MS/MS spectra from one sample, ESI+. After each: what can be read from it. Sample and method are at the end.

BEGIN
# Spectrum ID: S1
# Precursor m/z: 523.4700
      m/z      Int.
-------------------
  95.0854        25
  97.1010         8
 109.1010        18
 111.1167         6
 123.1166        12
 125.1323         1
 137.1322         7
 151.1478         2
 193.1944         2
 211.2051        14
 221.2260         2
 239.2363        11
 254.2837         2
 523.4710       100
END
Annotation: Fragments: 211.2051 C14H27O+, 123.1166 C9H15+, 109.1010 C8H13+, 95.0854 C7H11+. Ion formula probably C33H63O4+. RT 4190 s.

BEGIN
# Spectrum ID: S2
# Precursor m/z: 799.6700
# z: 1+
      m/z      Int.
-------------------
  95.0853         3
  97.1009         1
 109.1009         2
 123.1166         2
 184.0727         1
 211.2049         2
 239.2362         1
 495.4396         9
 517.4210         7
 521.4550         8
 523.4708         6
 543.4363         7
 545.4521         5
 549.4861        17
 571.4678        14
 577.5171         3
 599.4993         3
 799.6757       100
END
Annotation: Fragments with one fitting formula: 123.1166 C9H15+, 109.1009 C8H13+, 97.1009 C7H13+, 95.0853 C7H11+. No formula scored well. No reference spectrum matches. RT 4194 s.

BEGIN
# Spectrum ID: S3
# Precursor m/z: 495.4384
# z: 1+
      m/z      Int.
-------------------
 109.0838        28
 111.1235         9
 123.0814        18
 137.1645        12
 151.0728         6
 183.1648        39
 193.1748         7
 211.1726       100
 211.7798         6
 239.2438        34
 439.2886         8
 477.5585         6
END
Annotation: Composition C31H59O4+; not identified further. This scan alone may not settle the call. Much of the strong signal is not assigned to this ion. RT 4196 s.

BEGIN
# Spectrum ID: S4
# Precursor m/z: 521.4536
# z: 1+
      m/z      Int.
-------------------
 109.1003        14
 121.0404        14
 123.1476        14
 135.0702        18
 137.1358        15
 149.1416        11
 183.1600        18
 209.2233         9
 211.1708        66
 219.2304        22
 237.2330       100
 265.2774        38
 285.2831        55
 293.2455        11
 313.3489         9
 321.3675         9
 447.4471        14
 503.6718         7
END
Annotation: Composition C33H61O4+; not identified further. This scan alone may not settle the call. RT 4199 s.

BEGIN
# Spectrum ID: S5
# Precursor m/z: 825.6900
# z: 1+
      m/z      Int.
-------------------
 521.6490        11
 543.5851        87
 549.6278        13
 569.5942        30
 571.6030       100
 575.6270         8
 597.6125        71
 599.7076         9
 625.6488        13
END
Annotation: Ion formula probably C51H94NaO6+. This scan alone may not settle the call. RT 4200 s.

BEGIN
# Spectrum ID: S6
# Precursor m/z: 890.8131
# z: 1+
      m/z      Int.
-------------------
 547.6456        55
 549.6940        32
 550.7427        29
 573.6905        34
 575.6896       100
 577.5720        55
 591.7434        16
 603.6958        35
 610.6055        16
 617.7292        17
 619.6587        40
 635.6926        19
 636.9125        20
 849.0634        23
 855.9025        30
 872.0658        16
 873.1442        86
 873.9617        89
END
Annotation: Ion formula probably C56H108NO6+. RT 4202 s.

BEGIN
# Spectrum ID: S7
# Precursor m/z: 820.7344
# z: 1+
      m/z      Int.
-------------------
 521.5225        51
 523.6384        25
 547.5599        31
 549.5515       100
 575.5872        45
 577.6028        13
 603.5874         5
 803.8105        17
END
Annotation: Composition C51H98NO6+; not identified further. This scan alone may not settle the call. RT 4207 s.

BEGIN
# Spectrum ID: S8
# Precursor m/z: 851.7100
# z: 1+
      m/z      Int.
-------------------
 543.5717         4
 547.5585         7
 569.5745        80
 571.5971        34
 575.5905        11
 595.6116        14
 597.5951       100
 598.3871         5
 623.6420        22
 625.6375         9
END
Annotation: Likely formula C53H96O6 ([M+Na]+, ion C53H96NaO6+). Class: Glycerolipids. This scan alone may not settle the call. RT 4208 s.

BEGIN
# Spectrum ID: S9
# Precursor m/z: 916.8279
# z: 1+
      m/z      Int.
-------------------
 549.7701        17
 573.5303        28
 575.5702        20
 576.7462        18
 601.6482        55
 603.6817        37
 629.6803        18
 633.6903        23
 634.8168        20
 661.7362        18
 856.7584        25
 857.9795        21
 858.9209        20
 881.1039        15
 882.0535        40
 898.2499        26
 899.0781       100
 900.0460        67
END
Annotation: Assigned ions: 633.6903 C44H89O+, 603.6817 C43H87+. Ion formula probably C58H110NO6+. RT 4211 s.

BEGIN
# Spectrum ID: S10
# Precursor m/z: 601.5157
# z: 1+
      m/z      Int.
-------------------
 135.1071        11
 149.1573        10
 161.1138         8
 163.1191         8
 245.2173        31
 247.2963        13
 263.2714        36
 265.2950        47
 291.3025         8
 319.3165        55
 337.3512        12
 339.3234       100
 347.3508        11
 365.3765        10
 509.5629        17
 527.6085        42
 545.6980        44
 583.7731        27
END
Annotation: Ion formula probably C39H69O4+. This scan alone may not settle the call. Much of the strong signal is not assigned to this ion. RT 4212 s.

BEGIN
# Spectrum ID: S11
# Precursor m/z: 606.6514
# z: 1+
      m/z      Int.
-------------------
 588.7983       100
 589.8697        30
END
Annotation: Reads as inorganic or metal-containing ion. This scan alone may not settle the call. RT 4217 s.

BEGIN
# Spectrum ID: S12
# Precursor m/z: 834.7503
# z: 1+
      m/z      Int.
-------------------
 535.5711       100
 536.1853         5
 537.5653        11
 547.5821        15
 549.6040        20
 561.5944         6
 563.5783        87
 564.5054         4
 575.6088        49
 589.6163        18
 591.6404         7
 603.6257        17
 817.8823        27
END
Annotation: Composition C52H100NO6+; not identified further. This scan alone may not settle the call. RT 4217 s.

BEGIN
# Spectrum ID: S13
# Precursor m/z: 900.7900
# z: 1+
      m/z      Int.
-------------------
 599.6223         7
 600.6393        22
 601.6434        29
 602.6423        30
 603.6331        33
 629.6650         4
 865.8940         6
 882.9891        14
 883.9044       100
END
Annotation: Ion formula probably C57H104NO6+. What was isolated is the M+2 isotope of that ion. RT 4220 s.

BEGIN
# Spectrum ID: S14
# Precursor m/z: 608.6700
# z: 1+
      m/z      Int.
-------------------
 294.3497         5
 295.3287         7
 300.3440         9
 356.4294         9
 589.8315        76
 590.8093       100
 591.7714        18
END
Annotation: Reads as inorganic or metal-containing ion. RT 4220 s.

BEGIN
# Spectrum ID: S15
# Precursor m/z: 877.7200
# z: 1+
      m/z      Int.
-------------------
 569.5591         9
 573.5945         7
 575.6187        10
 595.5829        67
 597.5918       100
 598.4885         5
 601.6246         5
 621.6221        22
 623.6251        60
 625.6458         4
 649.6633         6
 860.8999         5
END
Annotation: Likely formula C55H98O6 ([M+Na]+, ion C55H98NaO6+). Class: Glycerolipids. This scan alone may not settle the call. RT 4221 s.

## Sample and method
Sample origin: Homo sapiens
Instrument: LTQ Orbitrap Velos
Sample metadata: treatment: icMERS-CoV infection; time: 24 h; method: lipidomics LC-MS/MS positive mode, HSS T3 column, LTQ Orbitrap Velos; material: primary human airway epithelial cells
Dataset: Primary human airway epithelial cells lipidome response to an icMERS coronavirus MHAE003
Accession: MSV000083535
